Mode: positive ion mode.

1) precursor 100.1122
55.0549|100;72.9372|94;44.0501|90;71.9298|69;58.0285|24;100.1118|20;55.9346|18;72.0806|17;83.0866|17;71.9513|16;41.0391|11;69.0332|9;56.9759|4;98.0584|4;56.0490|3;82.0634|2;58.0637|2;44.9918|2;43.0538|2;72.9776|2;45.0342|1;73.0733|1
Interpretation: Likely formula C6H13N ([M+H]+, ion C6H14N+).

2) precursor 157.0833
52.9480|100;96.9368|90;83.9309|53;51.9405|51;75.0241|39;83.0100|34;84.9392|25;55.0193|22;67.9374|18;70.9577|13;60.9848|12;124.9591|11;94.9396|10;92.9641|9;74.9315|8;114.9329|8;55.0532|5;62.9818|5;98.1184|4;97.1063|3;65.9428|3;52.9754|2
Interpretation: Reads as inorganic or metal-containing ion.

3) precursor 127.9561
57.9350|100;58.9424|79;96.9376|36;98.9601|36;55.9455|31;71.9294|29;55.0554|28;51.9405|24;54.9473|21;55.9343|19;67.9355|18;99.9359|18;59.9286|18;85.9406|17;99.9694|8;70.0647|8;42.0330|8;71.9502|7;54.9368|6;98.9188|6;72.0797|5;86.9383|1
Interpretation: Reads as inorganic or metal-containing ion.

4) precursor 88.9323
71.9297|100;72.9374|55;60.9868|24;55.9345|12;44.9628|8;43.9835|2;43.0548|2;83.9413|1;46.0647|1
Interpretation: Reads as inorganic or metal-containing ion.

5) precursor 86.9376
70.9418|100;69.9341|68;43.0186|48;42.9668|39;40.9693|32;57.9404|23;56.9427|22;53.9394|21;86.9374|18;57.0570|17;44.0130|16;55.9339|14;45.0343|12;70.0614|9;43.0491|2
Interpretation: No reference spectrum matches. No formula scored well.

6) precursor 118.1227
59.0734|100;58.0656|77 C3H8N+ loss of C3H8O;44.0503|48 C2H6N+ loss of C4H10O;72.0812|41 C4H10N+ loss of C2H6O;45.0342|26 C2H5O+ loss of C4H11N;100.1123|22 C6H14N+ loss of H2O;74.0969|14 C4H12N+ loss of C2H4O;118.1229|11 precursor;72.9367|10;73.9375|7;46.0662|5;71.9294|4;67.9350|3;68.9375|2;85.9391|2;55.9352|1;60.0437|1;46.9868|1;88.0145|1
Interpretation: [M+H]+ of C6H15NO, probably N,N-Diethylethanolamine, CCN(CC)CCO. Likely class: Organonitrogen compounds.
Candidates for C6H15NO [M+H]+, with the chance of each: N,N-Diethylethanolamine, CCN(CC)CCO, p=0.80; something else, p=0.20

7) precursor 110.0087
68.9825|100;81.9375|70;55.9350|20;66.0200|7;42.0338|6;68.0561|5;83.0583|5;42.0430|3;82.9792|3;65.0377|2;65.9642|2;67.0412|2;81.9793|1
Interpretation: Reads as inorganic or metal-containing ion.

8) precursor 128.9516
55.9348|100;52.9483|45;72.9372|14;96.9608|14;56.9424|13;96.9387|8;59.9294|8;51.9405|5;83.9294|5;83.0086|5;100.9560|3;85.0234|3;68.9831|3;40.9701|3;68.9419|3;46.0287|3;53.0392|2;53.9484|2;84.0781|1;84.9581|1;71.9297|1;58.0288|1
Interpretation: Reads as inorganic or metal-containing ion.

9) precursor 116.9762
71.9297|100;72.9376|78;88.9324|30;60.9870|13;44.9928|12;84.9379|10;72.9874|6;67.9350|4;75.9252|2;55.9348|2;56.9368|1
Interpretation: Reads as inorganic or metal-containing ion.

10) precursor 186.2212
186.2219|100 precursor;57.0706|95 C4H9+ loss of C8H19N;130.1589|50 C8H20N+ loss of C4H8;74.0971|24 C4H12N+ loss of C8H16;41.0398|7;154.9749|6;86.0976|6;125.8948|5;128.1448|5;72.9372|3;142.9255|3;124.9654|3;106.9537|3;155.0186|2;70.9775|2;138.9799|2;130.0486|2;70.0635|1
Interpretation: Ion formula probably C12H28N+. This spectrum alone may not be enough to confirm it.

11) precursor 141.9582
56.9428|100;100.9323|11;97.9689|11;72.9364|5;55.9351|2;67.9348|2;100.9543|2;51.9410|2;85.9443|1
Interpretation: Reads as inorganic or metal-containing ion.

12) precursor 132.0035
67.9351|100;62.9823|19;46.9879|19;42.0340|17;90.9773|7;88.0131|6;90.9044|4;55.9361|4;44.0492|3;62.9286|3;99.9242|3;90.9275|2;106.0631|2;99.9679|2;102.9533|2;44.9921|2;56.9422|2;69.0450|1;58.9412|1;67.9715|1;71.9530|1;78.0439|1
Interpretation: Reads as inorganic or metal-containing ion.

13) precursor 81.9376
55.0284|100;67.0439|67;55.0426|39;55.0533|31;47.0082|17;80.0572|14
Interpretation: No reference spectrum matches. No formula scored well.

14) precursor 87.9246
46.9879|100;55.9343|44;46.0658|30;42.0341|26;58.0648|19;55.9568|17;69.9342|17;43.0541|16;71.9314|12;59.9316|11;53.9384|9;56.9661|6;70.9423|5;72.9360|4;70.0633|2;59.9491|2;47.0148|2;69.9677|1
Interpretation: Reads as inorganic or metal-containing ion.

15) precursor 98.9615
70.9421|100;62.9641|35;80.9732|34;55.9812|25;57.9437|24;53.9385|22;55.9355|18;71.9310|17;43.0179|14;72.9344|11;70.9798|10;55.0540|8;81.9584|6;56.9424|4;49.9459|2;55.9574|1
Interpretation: Reads as inorganic or metal-containing ion.

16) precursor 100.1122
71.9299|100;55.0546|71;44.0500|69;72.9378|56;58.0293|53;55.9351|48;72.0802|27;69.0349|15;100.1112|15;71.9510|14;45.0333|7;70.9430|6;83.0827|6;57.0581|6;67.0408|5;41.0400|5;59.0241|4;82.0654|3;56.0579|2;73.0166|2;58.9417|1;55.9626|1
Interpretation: Likely formula C6H13N ([M+H]+, ion C6H14N+). Some main peaks are unassigned, so the spectrum may be mixed.

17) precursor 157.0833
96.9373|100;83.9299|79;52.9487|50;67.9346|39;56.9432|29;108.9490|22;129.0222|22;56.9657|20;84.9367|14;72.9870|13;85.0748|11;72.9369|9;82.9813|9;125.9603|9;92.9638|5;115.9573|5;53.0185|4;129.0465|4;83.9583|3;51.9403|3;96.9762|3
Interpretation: Reads as inorganic or metal-containing ion. A better scan would help confirm this.

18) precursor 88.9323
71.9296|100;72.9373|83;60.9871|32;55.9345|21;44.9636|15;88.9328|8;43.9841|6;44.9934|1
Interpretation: Reads as inorganic or metal-containing ion.

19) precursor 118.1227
59.0732|100;58.0656|84 C3H8N+ loss of C3H8O;44.0500|66 C2H6N+ loss of C4H10O;72.0809|33 C4H10N+ loss of C2H6O;45.0339|29 C2H5O+ loss of C4H11N;100.1120|21 C6H14N+ loss of H2O;74.0967|13 C4H12N+ loss of C2H4O;118.1217|12 precursor;72.9369|7;71.9289|5;46.0661|5;42.0346|3;85.9377|3;89.9337|3;59.9303|2;67.9351|2;73.9436|2;72.9869|2;68.9373|2;75.9261|1;44.9919|1;56.9645|1
Interpretation: [M+H]+ of C6H15NO, probably N,N-Diethylethanolamine, CCN(CC)CCO. Likely class: Organonitrogen compounds.
Candidates for C6H15NO [M+H]+, with the chance of each: N,N-Diethylethanolamine, CCN(CC)CCO, p=0.80; something else, p=0.20

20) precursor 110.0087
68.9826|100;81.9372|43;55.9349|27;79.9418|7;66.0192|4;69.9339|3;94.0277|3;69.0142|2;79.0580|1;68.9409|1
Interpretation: Reads as inorganic or metal-containing ion.

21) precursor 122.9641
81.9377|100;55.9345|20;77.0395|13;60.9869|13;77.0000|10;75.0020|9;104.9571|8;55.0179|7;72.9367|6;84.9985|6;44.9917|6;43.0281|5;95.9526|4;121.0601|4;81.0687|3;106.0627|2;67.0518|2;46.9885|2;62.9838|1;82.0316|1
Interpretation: Reads as inorganic or metal-containing ion.

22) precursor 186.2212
186.2212|100 precursor;130.1579|41 C8H20N+ loss of C4H8;57.0697|38 C4H9+ loss of C8H19N;41.0398|23;74.0967|20 C4H12N+ loss of C8H16;87.0447|5;137.9866|5;70.9792|5;85.9609|4;44.0491|4 C2H6N+ loss of C10H22;111.0788|3;86.0955|3 C5H12N+ loss of C7H16;138.9783|3;98.9740|2;102.9965|2;57.0396|1;153.9092|1
Interpretation: Ion formula probably C12H28N+. This spectrum alone may not be enough to confirm it.

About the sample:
Species: Homo sapiens
Mass spectrometer: 6545 Q-TOF LC/MS
Study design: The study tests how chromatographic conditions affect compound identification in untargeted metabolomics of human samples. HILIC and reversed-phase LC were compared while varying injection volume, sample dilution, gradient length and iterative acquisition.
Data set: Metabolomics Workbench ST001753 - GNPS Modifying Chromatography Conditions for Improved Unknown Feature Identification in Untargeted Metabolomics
